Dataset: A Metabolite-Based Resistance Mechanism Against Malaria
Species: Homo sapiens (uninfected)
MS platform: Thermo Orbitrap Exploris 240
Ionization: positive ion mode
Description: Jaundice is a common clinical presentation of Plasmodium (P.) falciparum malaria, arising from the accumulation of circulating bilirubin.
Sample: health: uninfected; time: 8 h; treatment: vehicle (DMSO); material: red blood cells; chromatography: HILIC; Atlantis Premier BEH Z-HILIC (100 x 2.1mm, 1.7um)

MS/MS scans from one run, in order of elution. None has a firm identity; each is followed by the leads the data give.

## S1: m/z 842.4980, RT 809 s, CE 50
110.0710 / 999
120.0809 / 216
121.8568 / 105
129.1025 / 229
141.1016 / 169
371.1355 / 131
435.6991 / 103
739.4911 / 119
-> Fragments with one fitting formula: 129.1025 C6H13N2O+, 120.0809 C8H10N+, 110.0710 C5H8N3+. No confident formula. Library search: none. The spectrum may be mixed.

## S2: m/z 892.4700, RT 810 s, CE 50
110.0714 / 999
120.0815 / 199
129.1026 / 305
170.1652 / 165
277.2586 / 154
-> Fragments with one fitting formula: 170.1652 C9H20N3+, 129.1026 C6H13N2O+, 110.0714 C5H8N3+. No confident formula. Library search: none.

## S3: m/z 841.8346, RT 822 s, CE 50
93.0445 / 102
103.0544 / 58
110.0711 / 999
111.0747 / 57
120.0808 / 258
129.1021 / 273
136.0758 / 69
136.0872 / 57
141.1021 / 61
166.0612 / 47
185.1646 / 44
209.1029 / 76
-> Fragments with one fitting formula: 141.1021 C7H13N2O+, 136.0872 C7H10N3+, 136.0758 C8H10NO+, 129.1021 C6H13N2O+, 120.0808 C8H10N+, 110.0711 C5H8N3+, 103.0544 C8H7+, 93.0445 C5H5N2+. No confident formula. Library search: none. The spectrum may be mixed.

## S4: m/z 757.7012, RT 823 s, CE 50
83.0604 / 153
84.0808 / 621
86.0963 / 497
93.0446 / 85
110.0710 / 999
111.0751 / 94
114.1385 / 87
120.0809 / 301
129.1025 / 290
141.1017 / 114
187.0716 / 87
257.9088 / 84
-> Fragments with one fitting formula: 141.1017 C7H13N2O+, 129.1025 C6H13N2O+, 120.0809 C8H10N+, 110.0710 C5H8N3+, 93.0446 C5H5N2+, 86.0963 C5H12N+, 84.0808 C5H10N+, 83.0604 C4H7N2+. No confident formula. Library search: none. The spectrum may be mixed.

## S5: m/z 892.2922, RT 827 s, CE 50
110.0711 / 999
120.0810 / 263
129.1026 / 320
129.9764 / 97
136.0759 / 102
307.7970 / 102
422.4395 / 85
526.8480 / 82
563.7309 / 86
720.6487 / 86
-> Fragments with one fitting formula: 136.0759 C8H10NO+, 129.1026 C6H13N2O+, 120.0810 C8H10N+, 110.0711 C5H8N3+. No confident formula. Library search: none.

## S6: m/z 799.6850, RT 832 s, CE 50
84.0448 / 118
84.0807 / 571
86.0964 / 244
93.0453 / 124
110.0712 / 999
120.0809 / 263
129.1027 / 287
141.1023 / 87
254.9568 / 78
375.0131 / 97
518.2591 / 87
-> Fragments with one fitting formula: 141.1023 C7H13N2O+, 120.0809 C8H10N+, 110.0712 C5H8N3+, 86.0964 C5H12N+, 84.0807 C5H10N+, 84.0448 C4H6NO+. No confident formula. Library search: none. The spectrum may be mixed.

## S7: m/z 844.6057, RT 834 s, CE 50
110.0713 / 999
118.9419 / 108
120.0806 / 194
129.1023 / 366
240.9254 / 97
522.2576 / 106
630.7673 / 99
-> Fragments with one fitting formula: 129.1023 C6H13N2O+, 120.0806 C8H10N+, 110.0713 C5H8N3+. No confident formula. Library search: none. The spectrum may be mixed.

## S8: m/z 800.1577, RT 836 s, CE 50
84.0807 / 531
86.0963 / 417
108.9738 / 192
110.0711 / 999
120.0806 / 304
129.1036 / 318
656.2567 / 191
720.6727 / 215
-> Fragments with one fitting formula: 120.0806 C8H10N+, 110.0711 C5H8N3+, 86.0963 C5H12N+, 84.0807 C5H10N+. No confident formula. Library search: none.

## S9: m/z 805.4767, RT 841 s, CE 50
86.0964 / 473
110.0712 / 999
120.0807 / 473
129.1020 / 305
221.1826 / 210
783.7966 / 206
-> Fragments with one fitting formula: 129.1020 C6H13N2O+, 120.0807 C8H10N+, 110.0712 C5H8N3+, 86.0964 C5H12N+. No confident formula. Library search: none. The spectrum may be mixed.

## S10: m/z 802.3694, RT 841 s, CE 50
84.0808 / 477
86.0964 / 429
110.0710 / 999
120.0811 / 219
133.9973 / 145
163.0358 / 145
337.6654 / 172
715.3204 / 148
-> Fragments with one fitting formula: 120.0811 C8H10N+, 110.0710 C5H8N3+, 86.0964 C5H12N+, 84.0808 C5H10N+. No confident formula. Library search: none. The spectrum may be mixed.

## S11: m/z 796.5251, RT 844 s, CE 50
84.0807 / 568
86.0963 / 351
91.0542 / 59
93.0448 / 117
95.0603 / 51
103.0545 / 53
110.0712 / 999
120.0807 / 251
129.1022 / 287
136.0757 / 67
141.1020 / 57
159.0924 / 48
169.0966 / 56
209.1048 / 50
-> Fragments with one fitting formula: 169.0966 C8H13N2O2+, 141.1020 C7H13N2O+, 136.0757 C8H10NO+, 129.1022 C6H13N2O+, 120.0807 C8H10N+, 110.0712 C5H8N3+, 103.0545 C8H7+, 95.0603 C5H7N2+, 93.0448 C5H5N2+, 91.0542 C7H7+, 86.0963 C5H12N+, 84.0807 C5H10N+. No confident formula. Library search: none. The spectrum may be mixed.

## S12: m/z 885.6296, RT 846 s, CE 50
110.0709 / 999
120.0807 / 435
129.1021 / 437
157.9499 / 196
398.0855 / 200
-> Fragments with one fitting formula: 129.1021 C6H13N2O+, 120.0807 C8H10N+, 110.0709 C5H8N3+. No confident formula. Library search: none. The spectrum may be mixed.

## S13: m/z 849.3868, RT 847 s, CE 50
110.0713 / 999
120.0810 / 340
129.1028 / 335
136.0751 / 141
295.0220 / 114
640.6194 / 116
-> Fragments with one fitting formula: 120.0810 C8H10N+, 110.0713 C5H8N3+. No confident formula. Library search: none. The spectrum may be mixed.

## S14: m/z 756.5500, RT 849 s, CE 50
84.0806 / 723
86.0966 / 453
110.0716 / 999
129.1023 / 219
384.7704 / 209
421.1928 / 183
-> Fragments with one fitting formula: 129.1023 C6H13N2O+, 110.0716 C5H8N3+, 86.0966 C5H12N+, 84.0806 C5H10N+. No confident formula. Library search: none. The spectrum may be mixed.

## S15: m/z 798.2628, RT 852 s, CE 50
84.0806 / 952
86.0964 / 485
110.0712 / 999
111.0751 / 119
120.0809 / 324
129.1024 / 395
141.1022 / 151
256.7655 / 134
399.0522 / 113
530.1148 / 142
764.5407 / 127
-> Fragments with one fitting formula: 141.1022 C7H13N2O+, 129.1024 C6H13N2O+, 120.0809 C8H10N+, 110.0712 C5H8N3+, 86.0964 C5H12N+, 84.0806 C5H10N+. No confident formula. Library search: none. The spectrum may be mixed.

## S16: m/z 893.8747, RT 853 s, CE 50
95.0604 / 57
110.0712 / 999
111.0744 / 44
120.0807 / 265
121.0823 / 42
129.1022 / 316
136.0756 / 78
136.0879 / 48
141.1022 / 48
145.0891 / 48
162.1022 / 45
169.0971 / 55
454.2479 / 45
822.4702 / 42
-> Fragments with one fitting formula: 169.0971 C8H13N2O2+, 136.0756 C8H10NO+, 129.1022 C6H13N2O+, 120.0807 C8H10N+, 110.0712 C5H8N3+, 95.0604 C5H7N2+. No confident formula. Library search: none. The spectrum may be mixed.

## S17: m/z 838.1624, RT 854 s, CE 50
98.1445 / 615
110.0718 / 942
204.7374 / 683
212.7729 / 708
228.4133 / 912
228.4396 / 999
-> Best ion formula, uncertain: C25H43N7O17P3S+. A better scan would help confirm this. Some main peaks are unassigned, so the spectrum may be mixed. The spectrum may be mixed.

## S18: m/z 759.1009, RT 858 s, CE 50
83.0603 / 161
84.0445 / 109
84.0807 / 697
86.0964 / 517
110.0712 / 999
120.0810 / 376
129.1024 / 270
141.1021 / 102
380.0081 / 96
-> Fragments with one fitting formula: 141.1021 C7H13N2O+, 129.1024 C6H13N2O+, 120.0810 C8H10N+, 110.0712 C5H8N3+, 86.0964 C5H12N+, 84.0807 C5H10N+, 84.0445 C4H6NO+, 83.0603 C4H7N2+. No confident formula. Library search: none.

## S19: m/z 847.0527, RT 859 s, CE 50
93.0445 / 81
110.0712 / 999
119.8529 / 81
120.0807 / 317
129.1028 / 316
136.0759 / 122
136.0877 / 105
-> Fragments with one fitting formula: 136.0759 C8H10NO+, 120.0807 C8H10N+, 110.0712 C5H8N3+, 93.0445 C5H5N2+. No confident formula. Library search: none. The spectrum may be mixed.

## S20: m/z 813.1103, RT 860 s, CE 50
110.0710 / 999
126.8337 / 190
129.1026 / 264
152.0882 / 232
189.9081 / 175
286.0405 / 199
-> Fragments with one fitting formula: 129.1026 C6H13N2O+, 110.0710 C5H8N3+. No confident formula. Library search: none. The spectrum may be mixed.

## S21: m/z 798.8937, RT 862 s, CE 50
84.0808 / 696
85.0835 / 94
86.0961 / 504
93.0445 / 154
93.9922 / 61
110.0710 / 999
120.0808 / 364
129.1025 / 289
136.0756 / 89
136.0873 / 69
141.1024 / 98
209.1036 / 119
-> Fragments with one fitting formula: 141.1024 C7H13N2O+, 136.0756 C8H10NO+, 129.1025 C6H13N2O+, 120.0808 C8H10N+, 110.0710 C5H8N3+, 93.0445 C5H5N2+, 86.0961 C5H12N+, 84.0808 C5H10N+. No confident formula. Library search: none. The spectrum may be mixed.

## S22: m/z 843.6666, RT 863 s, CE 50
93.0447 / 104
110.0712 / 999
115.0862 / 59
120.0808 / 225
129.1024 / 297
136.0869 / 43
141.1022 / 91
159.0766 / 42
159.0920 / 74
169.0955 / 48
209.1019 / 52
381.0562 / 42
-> Fragments with one fitting formula: 159.0920 C10H11N2+, 141.1022 C7H13N2O+, 129.1024 C6H13N2O+, 120.0808 C8H10N+, 115.0862 C5H11N2O+, 110.0712 C5H8N3+, 93.0447 C5H5N2+. No confident formula. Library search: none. The spectrum may be mixed.

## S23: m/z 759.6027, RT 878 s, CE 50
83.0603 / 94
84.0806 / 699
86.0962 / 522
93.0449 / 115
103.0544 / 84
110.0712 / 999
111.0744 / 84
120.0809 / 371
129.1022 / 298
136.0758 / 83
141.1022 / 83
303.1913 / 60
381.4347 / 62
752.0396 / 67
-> Fragments with one fitting formula: 141.1022 C7H13N2O+, 136.0758 C8H10NO+, 129.1022 C6H13N2O+, 120.0809 C8H10N+, 110.0712 C5H8N3+, 103.0544 C8H7+, 93.0449 C5H5N2+, 86.0962 C5H12N+, 84.0806 C5H10N+, 83.0603 C4H7N2+. No confident formula. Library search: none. The spectrum may be mixed.

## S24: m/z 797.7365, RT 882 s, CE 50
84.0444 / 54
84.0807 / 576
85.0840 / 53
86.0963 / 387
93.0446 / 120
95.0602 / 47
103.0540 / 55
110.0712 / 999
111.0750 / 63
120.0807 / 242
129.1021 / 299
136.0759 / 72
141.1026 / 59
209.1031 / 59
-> Fragments with one fitting formula: 136.0759 C8H10NO+, 129.1021 C6H13N2O+, 120.0807 C8H10N+, 110.0712 C5H8N3+, 103.0540 C8H7+, 93.0446 C5H5N2+, 86.0963 C5H12N+, 84.0807 C5H10N+, 84.0444 C4H6NO+. No confident formula. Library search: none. The spectrum may be mixed.

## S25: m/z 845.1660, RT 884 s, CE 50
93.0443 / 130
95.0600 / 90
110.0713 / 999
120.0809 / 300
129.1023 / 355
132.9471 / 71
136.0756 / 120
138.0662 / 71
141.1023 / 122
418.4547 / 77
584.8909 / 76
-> Fragments with one fitting formula: 141.1023 C7H13N2O+, 138.0662 C6H8N3O+, 136.0756 C8H10NO+, 129.1023 C6H13N2O+, 120.0809 C8H10N+, 110.0713 C5H8N3+, 95.0600 C5H7N2+, 93.0443 C5H5N2+. No confident formula. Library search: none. The spectrum may be mixed.

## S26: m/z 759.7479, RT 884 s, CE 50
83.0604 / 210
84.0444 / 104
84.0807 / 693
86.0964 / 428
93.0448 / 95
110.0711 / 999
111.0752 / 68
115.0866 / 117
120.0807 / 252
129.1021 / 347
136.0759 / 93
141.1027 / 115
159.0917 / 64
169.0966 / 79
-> Fragments with one fitting formula: 169.0966 C8H13N2O2+, 159.0917 C10H11N2+, 136.0759 C8H10NO+, 129.1021 C6H13N2O+, 120.0807 C8H10N+, 115.0866 C5H11N2O+, 110.0711 C5H8N3+, 93.0448 C5H5N2+, 86.0964 C5H12N+, 84.0807 C5H10N+, 84.0444 C4H6NO+, 83.0604 C4H7N2+. No confident formula. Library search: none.

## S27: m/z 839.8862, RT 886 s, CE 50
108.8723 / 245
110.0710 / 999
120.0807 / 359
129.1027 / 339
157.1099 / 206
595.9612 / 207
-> Fragments with one fitting formula: 120.0807 C8H10N+, 110.0710 C5H8N3+. No confident formula. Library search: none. The spectrum may be mixed.

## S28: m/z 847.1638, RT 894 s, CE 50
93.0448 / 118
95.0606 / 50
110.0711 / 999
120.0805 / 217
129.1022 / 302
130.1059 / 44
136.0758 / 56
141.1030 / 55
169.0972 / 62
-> Fragments with one fitting formula: 169.0972 C8H13N2O2+, 136.0758 C8H10NO+, 129.1022 C6H13N2O+, 120.0805 C8H10N+, 110.0711 C5H8N3+, 95.0606 C5H7N2+, 93.0448 C5H5N2+. No confident formula. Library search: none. The spectrum may be mixed.

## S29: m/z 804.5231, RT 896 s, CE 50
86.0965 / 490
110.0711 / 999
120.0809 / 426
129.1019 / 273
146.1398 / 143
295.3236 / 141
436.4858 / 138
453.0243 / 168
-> Fragments with one fitting formula: 146.1398 C5H16N5+, 129.1019 C6H13N2O+, 120.0809 C8H10N+, 110.0711 C5H8N3+, 86.0965 C5H12N+. No confident formula. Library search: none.
